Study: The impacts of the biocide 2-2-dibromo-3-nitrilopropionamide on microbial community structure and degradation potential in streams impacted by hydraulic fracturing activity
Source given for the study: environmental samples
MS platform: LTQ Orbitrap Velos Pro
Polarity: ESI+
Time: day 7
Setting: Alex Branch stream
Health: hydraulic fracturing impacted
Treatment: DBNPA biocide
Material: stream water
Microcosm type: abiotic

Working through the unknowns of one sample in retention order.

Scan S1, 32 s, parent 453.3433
- below 5%: 226.1915 [C12H24N3O+]
- 5-20%: 209.1649 [C12H21N2O+] 336.2281 [C18H30N3O3+]
- above 20% of base peak: 435.3329 [C24H43N4O3+ (loss of H2O)] 453.3435 [C24H45N4O4+ precursor]
Identity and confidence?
[M+H]+ of C24H44N4O4; best candidate, uncertain: O=C1CCCCC(=O)NCCCCCCNC(=O)CCCCC(=O)NCCCCCCN1. Class: Lactams.
Possible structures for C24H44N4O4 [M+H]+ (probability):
- O=C1CCCCC(=O)NCCCCCCNC(=O)CCCCC(=O)NCCCCCCN1 (64%)
- O=C1CCCCCNC(=O)CCCCCNC(=O)CCCCCNC(=O)CCCCCN1 (8%)
- other (28%)

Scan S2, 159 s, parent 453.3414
- below 5%: 226.1918 [C12H24N3O+]
- 5-20%: 209.1653 [C12H21N2O+] 336.2286 [C18H30N3O3+]
- above 20% of base peak: 435.3336 [C24H43N4O3+ (loss of H2O)] 453.3443 [C24H45N4O4+ precursor]
Best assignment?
[M+H]+ of C24H44N4O4; best candidate, uncertain: O=C1CCCCC(=O)NCCCCCCNC(=O)CCCCC(=O)NCCCCCCN1. Class: Lactams.
Possible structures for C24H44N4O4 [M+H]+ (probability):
- O=C1CCCCC(=O)NCCCCCCNC(=O)CCCCC(=O)NCCCCCCN1 (64%)
- O=C1CCCCCNC(=O)CCCCCNC(=O)CCCCCNC(=O)CCCCCN1 (8%)
- other (28%)

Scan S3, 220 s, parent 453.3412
- 5-20%: 209.1653 [C12H21N2O+] 226.1919 [C12H24N3O+] 336.2288 [C18H30N3O3+]
- above 20% of base peak: 435.3338 [C24H43N4O3+ (loss of H2O)] 453.3443 [C24H45N4O4+ precursor]
Identity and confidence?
[M+H]+ of C24H44N4O4; best candidate, uncertain: O=C1CCCCC(=O)NCCCCCCNC(=O)CCCCC(=O)NCCCCCCN1. Class: Lactams.
Possible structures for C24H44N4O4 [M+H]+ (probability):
- O=C1CCCCC(=O)NCCCCCCNC(=O)CCCCC(=O)NCCCCCCN1 (64%)
- O=C1CCCCCNC(=O)CCCCCNC(=O)CCCCCNC(=O)CCCCCN1 (8%)
- other (28%)

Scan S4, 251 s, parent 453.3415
- 5-20%: 209.1653 [C12H21N2O+] 226.1919 [C12H24N3O+] 336.2288 [C18H30N3O3+]
- above 20% of base peak: 435.3339 [C24H43N4O3+ (loss of H2O)] 453.3444 [C24H45N4O4+ precursor]
Which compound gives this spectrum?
[M+H]+ of C24H44N4O4; best candidate, uncertain: O=C1CCCCC(=O)NCCCCCCNC(=O)CCCCC(=O)NCCCCCCN1. Class: Lactams.
Possible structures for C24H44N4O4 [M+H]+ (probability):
- O=C1CCCCC(=O)NCCCCCCNC(=O)CCCCC(=O)NCCCCCCN1 (64%)
- O=C1CCCCCNC(=O)CCCCCNC(=O)CCCCCNC(=O)CCCCCN1 (8%)
- other (28%)

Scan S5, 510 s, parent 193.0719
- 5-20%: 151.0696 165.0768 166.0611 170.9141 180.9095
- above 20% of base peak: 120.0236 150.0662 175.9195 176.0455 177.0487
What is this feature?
Likely formula C8H8N4O2 ([M+H]+, ion C8H9N4O2+). Some main peaks are unassigned, so the spectrum may be mixed.

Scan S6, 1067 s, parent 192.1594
- 5-20%: 156.1392 [C9H18NO+ (loss of 2 H2O)]
- above 20% of base peak: 174.1497 [C9H20NO2+ (loss of H2O)] 192.1604 [C9H22NO3+ precursor]
Identity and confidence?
[M+H]+ of C9H21NO3; a weak lead is Triisopropanolamine, CC(O)CN(CC(C)O)CC(C)O or something close to it. Class: Organonitrogen compounds.
Possible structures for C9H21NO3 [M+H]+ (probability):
- Triisopropanolamine, CC(O)CN(CC(C)O)CC(C)O (26%)
- other (74%)

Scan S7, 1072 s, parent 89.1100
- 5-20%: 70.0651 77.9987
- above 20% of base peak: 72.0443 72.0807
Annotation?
No formula scored well. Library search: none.

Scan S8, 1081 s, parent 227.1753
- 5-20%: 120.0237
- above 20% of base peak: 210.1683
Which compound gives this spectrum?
Tentative composition C12H23N2O2+. This ion alone may not settle the call. Some main peaks are unassigned, so the spectrum may be mixed.

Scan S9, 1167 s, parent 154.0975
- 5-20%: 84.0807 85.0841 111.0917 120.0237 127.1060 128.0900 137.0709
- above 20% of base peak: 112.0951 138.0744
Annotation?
Tentative composition C7H12N3O+. Some main peaks are unassigned, so the spectrum may be mixed.

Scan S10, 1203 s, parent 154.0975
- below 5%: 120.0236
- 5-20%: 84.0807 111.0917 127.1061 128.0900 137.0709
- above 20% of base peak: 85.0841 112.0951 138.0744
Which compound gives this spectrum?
Tentative composition C7H12N3O+. Some main peaks are unassigned, so the spectrum may be mixed.

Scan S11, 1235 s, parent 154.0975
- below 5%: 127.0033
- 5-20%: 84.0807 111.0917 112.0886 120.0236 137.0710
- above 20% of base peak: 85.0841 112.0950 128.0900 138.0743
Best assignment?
Tentative composition C7H12N3O+. Some main peaks are unassigned, so the spectrum may be mixed.

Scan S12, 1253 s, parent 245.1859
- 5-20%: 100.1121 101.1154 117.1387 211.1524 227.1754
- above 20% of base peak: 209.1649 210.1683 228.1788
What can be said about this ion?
Tentative composition C12H25N2O3+. Some main peaks are unassigned, so the spectrum may be mixed.

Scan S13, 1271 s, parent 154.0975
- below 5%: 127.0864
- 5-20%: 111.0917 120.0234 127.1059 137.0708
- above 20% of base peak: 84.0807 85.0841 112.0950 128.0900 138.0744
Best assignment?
Tentative composition C7H12N3O+. Some main peaks are unassigned, so the spectrum may be mixed.

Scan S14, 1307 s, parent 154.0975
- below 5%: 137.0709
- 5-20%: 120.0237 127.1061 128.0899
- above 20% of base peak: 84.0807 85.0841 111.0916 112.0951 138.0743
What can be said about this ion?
Tentative composition C7H12N3O+. Some main peaks are unassigned, so the spectrum may be mixed.

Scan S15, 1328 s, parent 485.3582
- 5-20%: 202.1075 [C9H16NO4+] 203.1109 345.2386 [C17H33N2O5+] 346.2417
- above 20% of base peak: 184.1697 [C11H22NO+] 185.1730 302.1962 [C15H28NO5+] 303.1996 385.2697 [C20H37N2O5+] 386.2733
Identity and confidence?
Tentative composition C26H49N2O6+.
Possible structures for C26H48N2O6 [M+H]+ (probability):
- CC1(C)CC(O)CC(C)(C)N1CCOC(=O)CCC(=O)OCCN1C(C)(C)CC(O)CC1(C)C (in silico) (11%)
- CC1(C)CC(OC(=O)CCC(=O)OC2CC(C)(C)N(CCO)C(C)(C)C2)CC(C)(C)N1CCO (6%)
- CC(O)N1C(C)(C)CC(OC(=O)CCC(=O)OC2CC(C)(C)N(C(C)O)C(C)(C)C2)CC1(C)C (3%)
- other (80%)

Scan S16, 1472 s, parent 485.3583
- 5-20%: 184.1697 [C11H22NO+] 424.3059 [C24H42NO5+ (loss of C2H7NO)]
- above 20% of base peak: 302.1964 [C15H28NO5+] 303.1997 425.3093
Identity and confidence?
Likely formula C26H48N2O6 ([M+H]+, ion C26H49N2O6+). This scan alone may not settle the call.

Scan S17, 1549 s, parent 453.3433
- below 5%: 226.1914 [C12H24N3O+]
- 5-20%: 209.1649 [C12H21N2O+] 336.2281 [C18H30N3O3+] 453.3437 [C24H45N4O4+ precursor]
- above 20% of base peak: 435.3330 [C24H43N4O3+ (loss of H2O)]
Annotation?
[M+H]+ of C24H44N4O4; best candidate, uncertain: O=C1CCCCC(=O)NCCCCCCNC(=O)CCCCC(=O)NCCCCCCN1. Class: Lactams.
Possible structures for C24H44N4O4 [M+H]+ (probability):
- O=C1CCCCC(=O)NCCCCCCNC(=O)CCCCC(=O)NCCCCCCN1 (64%)
- O=C1CCCCCNC(=O)CCCCCNC(=O)CCCCCNC(=O)CCCCCN1 (8%)
- other (28%)

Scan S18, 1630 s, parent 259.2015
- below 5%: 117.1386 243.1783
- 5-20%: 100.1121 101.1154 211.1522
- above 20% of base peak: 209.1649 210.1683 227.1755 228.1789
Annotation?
Likely formula C13H26N2O3 ([M+H]+, ion C13H27N2O3+). Some main peaks are unassigned, so the spectrum may be mixed.

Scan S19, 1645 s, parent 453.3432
- below 5%: 417.3224 [C24H41N4O2+ (loss of 2 H2O)]
- 5-20%: 210.1489 [C12H20NO2+] 210.1683 226.1915 [C12H24N3O+] 336.2281 [C18H30N3O3+] 337.2315 453.3438 [C24H45N4O4+ precursor]
- above 20% of base peak: 209.1649 [C12H21N2O+] 435.3332 [C24H43N4O3+ (loss of H2O)] 436.3364
What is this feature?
The ion is C24H45N4O4+. Class: Lactams.

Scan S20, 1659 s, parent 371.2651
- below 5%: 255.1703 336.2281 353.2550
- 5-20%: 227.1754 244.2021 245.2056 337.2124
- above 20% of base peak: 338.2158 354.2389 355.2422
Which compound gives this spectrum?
Likely formula C18H34N4O4 ([M+H]+, ion C18H35N4O4+). Some main peaks are unassigned, so the spectrum may be mixed.

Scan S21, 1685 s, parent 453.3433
- 5-20%: 209.1650 [C12H21N2O+] 226.1915 [C12H24N3O+] 336.2282 [C18H30N3O3+]
- above 20% of base peak: 435.3330 [C24H43N4O3+ (loss of H2O)] 453.3437 [C24H45N4O4+ precursor]
Best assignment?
[M+H]+ of C24H44N4O4; best candidate, uncertain: O=C1CCCCC(=O)NCCCCCCNC(=O)CCCCC(=O)NCCCCCCN1. Class: Lactams.
Possible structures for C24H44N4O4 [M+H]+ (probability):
- O=C1CCCCC(=O)NCCCCCCNC(=O)CCCCC(=O)NCCCCCCN1 (64%)
- O=C1CCCCCNC(=O)CCCCCNC(=O)CCCCCNC(=O)CCCCCN1 (8%)
- other (28%)

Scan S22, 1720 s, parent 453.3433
- 5-20%: 209.1650 [C12H21N2O+] 226.1915 [C12H24N3O+] 336.2282 [C18H30N3O3+]
- above 20% of base peak: 435.3331 [C24H43N4O3+ (loss of H2O)] 453.3437 [C24H45N4O4+ precursor]
Annotation?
[M+H]+ of C24H44N4O4; best candidate, uncertain: O=C1CCCCC(=O)NCCCCCCNC(=O)CCCCC(=O)NCCCCCCN1. Class: Lactams.
Possible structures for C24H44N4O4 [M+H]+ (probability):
- O=C1CCCCC(=O)NCCCCCCNC(=O)CCCCC(=O)NCCCCCCN1 (64%)
- O=C1CCCCCNC(=O)CCCCCNC(=O)CCCCCNC(=O)CCCCCN1 (8%)
- other (28%)

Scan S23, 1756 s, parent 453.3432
- 5-20%: 209.1649 [C12H21N2O+] 226.1914 [C12H24N3O+] 336.2282 [C18H30N3O3+]
- above 20% of base peak: 435.3330 [C24H43N4O3+ (loss of H2O)] 453.3435 [C24H45N4O4+ precursor]
Identity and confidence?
[M+H]+ of C24H44N4O4; best candidate, uncertain: O=C1CCCCC(=O)NCCCCCCNC(=O)CCCCC(=O)NCCCCCCN1. Class: Lactams.
Possible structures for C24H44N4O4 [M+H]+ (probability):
- O=C1CCCCC(=O)NCCCCCCNC(=O)CCCCC(=O)NCCCCCCN1 (64%)
- O=C1CCCCCNC(=O)CCCCCNC(=O)CCCCCNC(=O)CCCCCN1 (8%)
- other (28%)

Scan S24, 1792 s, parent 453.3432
- 5-20%: 209.1649 [C12H21N2O+] 226.1914 [C12H24N3O+] 336.2281 [C18H30N3O3+]
- above 20% of base peak: 435.3329 [C24H43N4O3+ (loss of H2O)] 453.3434 [C24H45N4O4+ precursor]
Identity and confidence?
[M+H]+ of C24H44N4O4; best candidate, uncertain: O=C1CCCCC(=O)NCCCCCCNC(=O)CCCCC(=O)NCCCCCCN1. Class: Lactams.
Possible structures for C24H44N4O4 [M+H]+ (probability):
- O=C1CCCCC(=O)NCCCCCCNC(=O)CCCCC(=O)NCCCCCCN1 (64%)
- O=C1CCCCCNC(=O)CCCCCNC(=O)CCCCCNC(=O)CCCCCN1 (8%)
- other (28%)

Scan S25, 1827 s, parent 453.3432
- 5-20%: 209.1650 [C12H21N2O+] 226.1915 [C12H24N3O+] 336.2282 [C18H30N3O3+]
- above 20% of base peak: 435.3331 [C24H43N4O3+ (loss of H2O)] 453.3436 [C24H45N4O4+ precursor]
What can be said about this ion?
[M+H]+ of C24H44N4O4; best candidate, uncertain: O=C1CCCCC(=O)NCCCCCCNC(=O)CCCCC(=O)NCCCCCCN1. Class: Lactams.
Possible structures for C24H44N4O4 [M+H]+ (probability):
- O=C1CCCCC(=O)NCCCCCCNC(=O)CCCCC(=O)NCCCCCCN1 (64%)
- O=C1CCCCCNC(=O)CCCCCNC(=O)CCCCCNC(=O)CCCCCN1 (8%)
- other (28%)

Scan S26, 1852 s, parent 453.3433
- below 5%: 417.3224 [C24H41N4O2+ (loss of 2 H2O)]
- 5-20%: 210.1489 [C12H20NO2+] 226.1915 [C12H24N3O+] 336.2281 [C18H30N3O3+] 436.3367 453.3438 [C24H45N4O4+ precursor]
- above 20% of base peak: 209.1649 [C12H21N2O+] 435.3330 [C24H43N4O3+ (loss of H2O)]
What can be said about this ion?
[M+H]+ of C24H44N4O4; best candidate, uncertain: O=C1CCCCC(=O)NCCCCCCNC(=O)CCCCC(=O)NCCCCCCN1. Class: Lactams.
Possible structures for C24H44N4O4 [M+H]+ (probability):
- O=C1CCCCC(=O)NCCCCCCNC(=O)CCCCC(=O)NCCCCCCN1 (65%)
- O=C1CCCCCNC(=O)CCCCCNC(=O)CCCCCNC(=O)CCCCCN1 (8%)
- other (27%)

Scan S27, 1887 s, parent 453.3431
- below 5%: 417.3225 [C24H41N4O2+ (loss of 2 H2O)]
- 5-20%: 210.1489 [C12H20NO2+] 226.1914 [C12H24N3O+] 336.2280 [C18H30N3O3+] 436.3365
- above 20% of base peak: 209.1649 [C12H21N2O+] 435.3329 [C24H43N4O3+ (loss of H2O)] 453.3436 [C24H45N4O4+ precursor]
Which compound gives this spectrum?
[M+H]+ of C24H44N4O4; best candidate, uncertain: O=C1CCCCC(=O)NCCCCCCNC(=O)CCCCC(=O)NCCCCCCN1. Class: Lactams.
Possible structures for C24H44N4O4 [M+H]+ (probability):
- O=C1CCCCC(=O)NCCCCCCNC(=O)CCCCC(=O)NCCCCCCN1 (65%)
- O=C1CCCCCNC(=O)CCCCCNC(=O)CCCCCNC(=O)CCCCCN1 (8%)
- other (27%)

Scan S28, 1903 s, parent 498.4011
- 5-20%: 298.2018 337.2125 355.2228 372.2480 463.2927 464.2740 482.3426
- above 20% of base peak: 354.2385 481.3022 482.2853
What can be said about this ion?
Tentative composition C26H52N5O4+. This scan alone may not settle the call. Some main peaks are unassigned, so the spectrum may be mixed.

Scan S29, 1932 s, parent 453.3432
- 5-20%: 209.1649 [C12H21N2O+] 226.1914 [C12H24N3O+] 336.2281 [C18H30N3O3+]
- above 20% of base peak: 435.3330 [C24H43N4O3+ (loss of H2O)] 453.3435 [C24H45N4O4+ precursor]
What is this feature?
[M+H]+ of C24H44N4O4; best candidate, uncertain: O=C1CCCCC(=O)NCCCCCCNC(=O)CCCCC(=O)NCCCCCCN1. Class: Lactams.
Possible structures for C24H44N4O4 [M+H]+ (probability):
- O=C1CCCCC(=O)NCCCCCCNC(=O)CCCCC(=O)NCCCCCCN1 (64%)
- O=C1CCCCCNC(=O)CCCCCNC(=O)CCCCCNC(=O)CCCCCN1 (8%)
- other (28%)

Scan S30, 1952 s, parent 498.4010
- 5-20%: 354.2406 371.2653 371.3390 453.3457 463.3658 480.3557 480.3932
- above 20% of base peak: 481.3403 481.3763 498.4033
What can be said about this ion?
Losses from the precursor: NH3 to 481.3763, H2O to 480.3932, H2O + NH3 to 463.3658, C2H7N to 453.3457. No formula scored well. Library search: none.

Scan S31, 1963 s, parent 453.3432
- below 5%: 210.1499 [C12H20NO2+] 417.3247 [C24H41N4O2+ (loss of 2 H2O)]
- 5-20%: 209.1659 [C12H21N2O+] 226.1925 336.2297 436.3388
- above 20% of base peak: 435.3352 [C24H43N4O3+ (loss of H2O)] 453.3456 [C24H45N4O4+ precursor]
What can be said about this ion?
[M+H]+ of C24H44N4O4; best candidate, uncertain: O=C1CCCCC(=O)NCCCCCCNC(=O)CCCCC(=O)NCCCCCCN1. Class: Lactams.
Possible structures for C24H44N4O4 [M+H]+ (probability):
- O=C1CCCCC(=O)NCCCCCCNC(=O)CCCCC(=O)NCCCCCCN1 (65%)
- O=C1CCCCCNC(=O)CCCCCNC(=O)CCCCCNC(=O)CCCCCN1 (8%)
- other (27%)

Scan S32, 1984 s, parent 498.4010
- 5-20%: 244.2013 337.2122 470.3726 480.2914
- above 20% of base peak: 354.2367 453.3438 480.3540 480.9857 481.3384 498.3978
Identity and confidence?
The ion is C26H52N5O4+. This scan alone may not settle the call. Some main peaks are unassigned, so the spectrum may be mixed.

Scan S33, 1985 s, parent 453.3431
- 5-20%: 209.1651 [C12H21N2O+] 210.1491 [C12H20NO2+] 226.1917 [C12H24N3O+] 336.2285 [C18H30N3O3+]
- above 20% of base peak: 435.3336 [C24H43N4O3+ (loss of H2O)] 436.3369 453.3439 [C24H45N4O4+ precursor]
Best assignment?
[M+H]+ of C24H44N4O4; best candidate, uncertain: O=C1CCCCC(=O)NCCCCCCNC(=O)CCCCC(=O)NCCCCCCN1. Class: Lactams.
Possible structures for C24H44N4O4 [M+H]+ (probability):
- O=C1CCCCC(=O)NCCCCCCNC(=O)CCCCC(=O)NCCCCCCN1 (65%)
- O=C1CCCCCNC(=O)CCCCCNC(=O)CCCCCNC(=O)CCCCCN1 (8%)
- other (27%)

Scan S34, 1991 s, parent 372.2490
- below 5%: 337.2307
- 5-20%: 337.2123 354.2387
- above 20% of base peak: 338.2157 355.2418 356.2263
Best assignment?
The ion is C18H34N3O5+. This scan alone may not settle the call. Some main peaks are unassigned, so the spectrum may be mixed.
